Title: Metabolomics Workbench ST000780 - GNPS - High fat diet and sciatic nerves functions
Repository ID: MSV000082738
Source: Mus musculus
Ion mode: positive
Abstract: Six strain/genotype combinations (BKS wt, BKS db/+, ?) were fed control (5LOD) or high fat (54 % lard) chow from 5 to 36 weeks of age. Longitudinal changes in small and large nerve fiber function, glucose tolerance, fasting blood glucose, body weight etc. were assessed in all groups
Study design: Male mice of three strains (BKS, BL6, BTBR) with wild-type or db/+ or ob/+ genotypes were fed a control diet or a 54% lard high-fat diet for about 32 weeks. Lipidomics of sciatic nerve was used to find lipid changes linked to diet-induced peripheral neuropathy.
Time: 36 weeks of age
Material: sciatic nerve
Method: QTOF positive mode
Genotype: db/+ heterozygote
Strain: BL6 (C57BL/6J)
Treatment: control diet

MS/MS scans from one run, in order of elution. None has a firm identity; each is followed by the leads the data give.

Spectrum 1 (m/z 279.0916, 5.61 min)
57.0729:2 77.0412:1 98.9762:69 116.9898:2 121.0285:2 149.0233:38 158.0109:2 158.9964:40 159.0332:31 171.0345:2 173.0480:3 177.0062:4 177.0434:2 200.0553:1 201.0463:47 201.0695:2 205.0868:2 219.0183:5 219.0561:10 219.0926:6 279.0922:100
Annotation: Likely metal adduct ion. Confidence 0.56.

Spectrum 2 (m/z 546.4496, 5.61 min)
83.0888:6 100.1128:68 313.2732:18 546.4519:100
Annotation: Tentative formulas, best first: C34H60NO4+ 0.82. If C34H60NO4+: main product ions: 313.2732 C19H37O3+, 100.1128 C6H14N+. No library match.

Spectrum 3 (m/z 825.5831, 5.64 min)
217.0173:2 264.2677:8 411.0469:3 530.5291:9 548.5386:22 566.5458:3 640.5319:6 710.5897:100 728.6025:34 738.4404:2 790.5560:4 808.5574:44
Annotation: Composition C42H85N2O11S+; not identified further.

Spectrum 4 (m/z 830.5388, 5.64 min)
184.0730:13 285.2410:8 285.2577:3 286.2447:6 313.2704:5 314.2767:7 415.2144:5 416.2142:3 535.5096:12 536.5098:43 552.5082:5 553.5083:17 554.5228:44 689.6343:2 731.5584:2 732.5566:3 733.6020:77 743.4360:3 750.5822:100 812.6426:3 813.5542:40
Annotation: Likely the lipid SHexCer 36:1;O2 (C42H81NO11S, [M+Na]+). This ion alone may not settle the call. Confidence 0.85.
Peak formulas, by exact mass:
  m/z 285.2410 C17H33O3+
  m/z 552.5082 C36H67NNaO+
  m/z 750.5822 C42H81NNaO8+ (SO3 lost)

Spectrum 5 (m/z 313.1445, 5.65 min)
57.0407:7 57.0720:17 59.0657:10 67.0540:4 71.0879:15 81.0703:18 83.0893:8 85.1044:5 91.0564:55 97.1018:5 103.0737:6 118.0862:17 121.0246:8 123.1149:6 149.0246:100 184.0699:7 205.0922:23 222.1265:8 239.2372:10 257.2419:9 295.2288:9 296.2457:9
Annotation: Ion formula probably C19H21O4+.

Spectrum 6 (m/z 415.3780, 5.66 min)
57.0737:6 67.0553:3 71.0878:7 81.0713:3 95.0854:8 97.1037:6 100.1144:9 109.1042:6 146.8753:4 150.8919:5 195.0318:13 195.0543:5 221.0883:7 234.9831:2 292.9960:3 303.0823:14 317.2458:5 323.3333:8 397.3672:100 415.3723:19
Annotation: A weak lead: MG 22:0, C25H50O4, [M+H]+. Confidence 0.59.
Peak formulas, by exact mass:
  m/z 95.0854 C7H11+
  m/z 323.3333 C22H43O+ (C3H8O3 lost)
  m/z 397.3672 C25H49O3+ (H2O lost)

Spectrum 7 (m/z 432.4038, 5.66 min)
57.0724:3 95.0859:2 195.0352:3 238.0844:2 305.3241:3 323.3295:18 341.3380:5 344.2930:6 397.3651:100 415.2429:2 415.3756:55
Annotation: A weak lead: MG 22:0, C25H50O4, [M+NH4]+. Confidence 0.66.
Peak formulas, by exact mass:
  m/z 323.3295 C22H43O+
  m/z 397.3651 C25H49O3+ (H2O + NH3 lost)
  m/z 415.3756 C25H51O4+ (NH3 lost)

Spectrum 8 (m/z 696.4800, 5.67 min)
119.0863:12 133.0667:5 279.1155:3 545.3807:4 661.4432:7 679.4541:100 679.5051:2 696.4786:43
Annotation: Neutral losses: NH3 to 679.4541. Small ions: 119.0863 C9H11+. Formula: undetermined. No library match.

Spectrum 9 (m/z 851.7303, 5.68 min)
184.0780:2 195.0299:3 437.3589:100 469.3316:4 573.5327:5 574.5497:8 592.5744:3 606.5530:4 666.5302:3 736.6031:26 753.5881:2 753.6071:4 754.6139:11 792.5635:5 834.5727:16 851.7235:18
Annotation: A weak lead: MG 22:0, C25H50O4, [2M+Na]+. This ion alone may not settle the call. Confidence 0.61.
Peak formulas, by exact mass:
  m/z 437.3589 C25H50NaO4+
  m/z 851.7235 C50H100NaO8+ precursor

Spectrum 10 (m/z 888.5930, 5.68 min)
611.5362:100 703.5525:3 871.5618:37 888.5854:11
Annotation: Ion C47H87NO12P+, likely [M+NH4]+ of C47H83O12P; structure open. Class: Glycerophospholipids. Confidence 0.82.

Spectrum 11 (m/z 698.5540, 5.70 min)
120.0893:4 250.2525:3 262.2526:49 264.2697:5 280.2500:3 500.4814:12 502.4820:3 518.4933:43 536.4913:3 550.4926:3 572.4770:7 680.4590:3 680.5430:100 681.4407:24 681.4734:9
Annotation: A weak lead: HexCer 34:2;O2, C40H75NO8, [M+H]+. Confidence 0.51.
Peak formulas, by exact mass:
  m/z 262.2526 C18H32N+
  m/z 264.2697 C18H34N+
  m/z 500.4814 C34H62NO+
  m/z 518.4933 C34H64NO2+
  m/z 680.5430 C40H74NO7+ (H2O lost)

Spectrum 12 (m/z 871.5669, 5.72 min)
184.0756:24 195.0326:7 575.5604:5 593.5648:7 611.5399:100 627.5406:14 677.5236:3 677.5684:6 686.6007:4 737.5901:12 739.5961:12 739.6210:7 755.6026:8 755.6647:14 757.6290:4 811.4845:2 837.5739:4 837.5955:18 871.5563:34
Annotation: Ion formula probably C47H84O12P+. This ion alone may not settle the call. Confidence 0.78.
Peak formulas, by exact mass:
  m/z 593.5648 C42H73O+
  m/z 611.5399 C41H71O3+
  m/z 739.5961 C44H84O6P+
  m/z 755.6026 C44H83O9+

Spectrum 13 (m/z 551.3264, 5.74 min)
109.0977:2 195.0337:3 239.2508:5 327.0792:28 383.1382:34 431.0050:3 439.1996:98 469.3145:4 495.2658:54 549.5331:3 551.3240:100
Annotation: Ion formula probably C34H48O4P+. This ion alone may not settle the call. Confidence 0.88.
Peak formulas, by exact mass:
  m/z 327.0792 C18H16O4P+
  m/z 383.1382 C22H24O4P+
  m/z 495.2658 C30H40O4P+ (C4H8 lost)
  m/z 551.3240 C34H48O4P+ precursor

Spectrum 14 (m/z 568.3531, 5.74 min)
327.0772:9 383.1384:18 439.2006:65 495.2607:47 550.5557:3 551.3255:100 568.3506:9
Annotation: Ion C34H51NO4P+, likely [M+NH4]+ of C34H47O4P; structure open. Confidence 0.90.
Possible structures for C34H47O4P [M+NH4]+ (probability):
  bis(2,4-ditert-butylphenyl) phenyl phosphate, CC(C)(C)c1ccc(OP(=O)(Oc2ccccc2)Oc2ccc(C(C)(C)C)cc2C(C)(C)C)c(C(C)(C)C)c1: 0.22
  CC(C)(C)c1ccc(OP(=O)(Oc2ccc(C(C)(C)C)cc2)Oc2ccc(C(C)(C)C)cc2C(C)(C)C)cc1 (in silico): 0.12
  none of these: 0.66
Peak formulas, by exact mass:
  m/z 327.0772 C18H16O4P+
  m/z 383.1384 C22H24O4P+
  m/z 439.2006 C26H32O4P+
  m/z 551.3255 C34H48O4P+ (NH3 lost)
  m/z 568.3506 C34H51NO4P+ precursor

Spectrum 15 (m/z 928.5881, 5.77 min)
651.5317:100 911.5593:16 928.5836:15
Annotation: A weak lead: PI 40:6, C49H83O13P, [M+NH4]+. Confidence 0.58.
Peak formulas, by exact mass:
  m/z 911.5593 C49H84O13P+ (NH3 lost)
  m/z 928.5836 C49H87NO13P+ precursor

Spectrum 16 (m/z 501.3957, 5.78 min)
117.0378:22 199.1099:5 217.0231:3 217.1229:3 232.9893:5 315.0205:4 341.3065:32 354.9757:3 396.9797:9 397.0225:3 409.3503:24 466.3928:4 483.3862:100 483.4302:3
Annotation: Neutral losses: H2O to 483.3862. Tentative formulas, best first: C29H57O4S+ 0.87. Top candidate: [M+H]+ of C29H56O4S. If C29H57O4S+: fragments: 483.3862 C29H55O3S+, 409.3503 C26H49OS+, 341.3065 C21H41O3+, 117.0378 C5H9OS+. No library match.

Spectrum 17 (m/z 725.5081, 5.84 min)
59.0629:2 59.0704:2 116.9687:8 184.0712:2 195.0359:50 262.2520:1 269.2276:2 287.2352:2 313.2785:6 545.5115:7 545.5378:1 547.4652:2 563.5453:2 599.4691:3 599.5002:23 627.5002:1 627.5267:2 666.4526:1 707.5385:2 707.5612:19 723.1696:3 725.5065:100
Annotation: Ion C41H74O8P+, likely [M+H]+ of C41H73O8P; structure open. Confidence 0.71.
Possible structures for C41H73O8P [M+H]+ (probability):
  CCCCCC=CCC=CCC=CCC=CCCCC(=O)OC(COC(=O)CCCCCCCCCCCCCCC)COP(=O)(O)OCC: 0.46
  CCCCCC=CCC=CCCCCCCCC(=O)OCC(COP(=O)(O)OCC)OC(=O)CCCCCCCC=CCC=CCCCCC: 0.11
  none of these: 0.43

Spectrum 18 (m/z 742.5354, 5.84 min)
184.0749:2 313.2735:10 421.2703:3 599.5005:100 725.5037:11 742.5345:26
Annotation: Tentatively CCCCCC=CCC=CCC=CCC=CCCCC(=O)OC(COC(=O)CCCCCCCCCCCCCCC)COP(=O)(O)OCC or a related isomer (C41H73O8P, [M+NH4]+). Confidence 0.52.
Possible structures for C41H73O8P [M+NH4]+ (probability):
  CCCCCC=CCC=CCC=CCC=CCCCC(=O)OC(COC(=O)CCCCCCCCCCCCCCC)COP(=O)(O)OCC: 0.52
  CCCCCC=CCC=CCC=CCC=CCCCC(=O)OCC(COP(=O)(O)OCC)OC(=O)CCCCCCCCCCCCCCC (in silico): 0.03
  none of these: 0.45
Peak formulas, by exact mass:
  m/z 313.2735 C19H37O3+
  m/z 599.5005 C39H67O4+
  m/z 742.5345 C41H77NO8P+ precursor

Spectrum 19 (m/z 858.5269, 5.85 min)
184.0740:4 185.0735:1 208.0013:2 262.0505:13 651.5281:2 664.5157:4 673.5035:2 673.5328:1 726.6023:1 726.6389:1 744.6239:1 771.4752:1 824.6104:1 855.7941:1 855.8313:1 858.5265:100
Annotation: Likely the lipid PS 40:6 (C46H78NO10P, [M+Na]+). This ion alone may not settle the call. Confidence 0.74.

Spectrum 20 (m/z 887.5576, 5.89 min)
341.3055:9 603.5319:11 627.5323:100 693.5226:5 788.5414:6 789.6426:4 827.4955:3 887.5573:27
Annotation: A weak lead: PI 38:4, C47H83O13P, [M+H]+. Confidence 0.64.
Peak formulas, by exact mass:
  m/z 341.3055 C21H41O3+
  m/z 603.5319 C39H71O4+
  m/z 627.5323 C41H71O4+
  m/z 693.5226 C41H74O6P+
  m/z 887.5573 C47H84O13P+ precursor

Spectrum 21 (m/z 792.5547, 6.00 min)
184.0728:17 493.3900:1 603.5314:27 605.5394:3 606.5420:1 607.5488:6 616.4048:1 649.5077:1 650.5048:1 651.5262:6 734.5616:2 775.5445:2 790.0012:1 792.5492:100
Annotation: Ion formula probably C45H79NO8P+. A better scan would help confirm this. Confidence 0.61.
Peak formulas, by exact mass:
  m/z 184.0728 C5H15NO4P+
  m/z 607.5488 C42H71O2+
  m/z 792.5492 C45H79NO8P+ precursor

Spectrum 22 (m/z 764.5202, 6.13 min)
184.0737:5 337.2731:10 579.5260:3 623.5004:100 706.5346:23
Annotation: Composition C43H75NO8P+; not identified further.
